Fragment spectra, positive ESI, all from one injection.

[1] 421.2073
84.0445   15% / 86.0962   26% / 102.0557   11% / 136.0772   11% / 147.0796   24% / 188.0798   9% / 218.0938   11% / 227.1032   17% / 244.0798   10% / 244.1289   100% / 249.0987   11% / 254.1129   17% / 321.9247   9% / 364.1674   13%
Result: Small ions: 102.0557 C4H8NO2+, 86.0962 C5H12N+, 84.0445 C4H6NO+. Formula: undetermined. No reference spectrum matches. Observed at 65 s.

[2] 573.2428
120.0802   6% C8H10N+ / 147.0767   4% / 156.0651   3% / 244.1293   14% / 245.1375   3% / 298.1160   100% / 299.1189   20%
Result: [2M+Na]+ of C14H17N3O3; a weak lead is Cyclo(S-Phe-S-Gln), NC(=O)CCC1NC(=O)C(Cc2ccccc2)NC1=O or something close to it. This ion alone may not settle the call. Confidence 0.60. Observed at 73 s.

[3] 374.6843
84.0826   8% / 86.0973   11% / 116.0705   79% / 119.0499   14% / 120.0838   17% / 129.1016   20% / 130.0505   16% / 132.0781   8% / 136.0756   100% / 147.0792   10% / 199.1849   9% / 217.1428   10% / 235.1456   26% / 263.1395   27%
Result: Small ions: 116.0705 C5H10NO2+, 86.0973 C5H12N+. Formula: undetermined. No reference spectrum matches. Observed at 85 s.

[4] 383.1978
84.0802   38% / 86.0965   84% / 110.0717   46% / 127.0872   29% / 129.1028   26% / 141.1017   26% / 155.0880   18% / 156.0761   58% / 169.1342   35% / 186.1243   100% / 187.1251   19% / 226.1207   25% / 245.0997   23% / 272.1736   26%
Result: Small ions: 169.1342 C9H17N2O+, 129.1028 C6H13N2O+, 127.0872 C6H11N2O+, 86.0965 C5H12N+, 84.0802 C5H10N+. Formula: undetermined. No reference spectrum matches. Observed at 122 s.

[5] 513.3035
86.0976   9% / 87.0549   4% C3H7N2O+ / 120.0809   5% C8H10N+ / 141.0656   14% C6H9N2O2+ / 158.0927   31% C6H12N3O2+ / 186.0873   28% C7H12N3O3+ / 187.0850   4% / 213.1253   16% / 226.1156   4% / 229.1552   100% C11H21N2O3+ / 230.1576   11% / 268.1299   4% / 285.1560   36% C12H21N4O4+ / 286.1625   5%
Result: Likely formula C23H40N6O7 ([M+H]+, ion C23H41N6O7+). Confidence 0.71. Observed at 146 s.

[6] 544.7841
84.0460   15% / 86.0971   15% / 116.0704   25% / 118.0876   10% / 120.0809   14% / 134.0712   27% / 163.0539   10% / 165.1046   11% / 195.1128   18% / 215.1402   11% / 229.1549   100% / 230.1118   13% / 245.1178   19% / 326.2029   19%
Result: Small ions: 120.0809 C8H10N+, 116.0704 C5H10NO2+, 86.0971 C5H12N+. Formula: undetermined. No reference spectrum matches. Observed at 170 s.

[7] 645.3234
86.0944   6% / 215.1458   6% C7H20N4NaO2+ / 229.1566   15% / 235.0695   9% / 252.0982   10% / 346.1748   6% / 349.1481   25% / 372.1519   8% / 389.1779   11% / 416.1813   7% / 462.2356   8% / 532.2383   21% / 533.2507   6% / 645.3237   100% C29H46N6NaO9+ precursor
Result: Best ion formula, uncertain: C29H46N6NaO9+. This scan alone may not settle the call. Confidence 0.89. Observed at 173 s.

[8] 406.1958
117.0709   6% / 118.0846   5% C5H12NO2+ / 136.0796   5% / 170.0487   8% / 171.1110   6% / 188.0458   6% / 205.0679   6% C6H14NaO6+ / 237.1164   9% / 307.1265   12% / 308.1333   13% C13H21N2NaO5+• / 311.1487   7% C16H23O6+ (C2H6N3Na lost) / 322.1219   6% / 360.6805   5% / 406.1950   100% C18H29N3NaO6+ precursor
Result: Best ion formula, uncertain: C18H29N3NaO6+. This ion alone may not settle the call. Confidence 0.77. Observed at 175 s.

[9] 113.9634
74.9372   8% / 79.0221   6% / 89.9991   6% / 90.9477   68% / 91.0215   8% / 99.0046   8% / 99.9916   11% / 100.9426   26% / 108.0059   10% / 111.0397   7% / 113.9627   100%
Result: Reads as inorganic or metal-containing ion. Confidence 0.80. Observed at 279 s.

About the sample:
Source given for the study: Homo sapiens
MS platform: maXis
Preparation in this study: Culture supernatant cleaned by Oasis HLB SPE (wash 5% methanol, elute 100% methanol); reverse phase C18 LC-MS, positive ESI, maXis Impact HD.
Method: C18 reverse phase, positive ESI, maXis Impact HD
Extract: SPE, 100% methanol elution
Material: culture supernatant
Setting: aerobic
Strain: Lactobacillus jensenii 115-3-CHN
Medium: tryptic soy broth
Dataset: HMP cultures full set
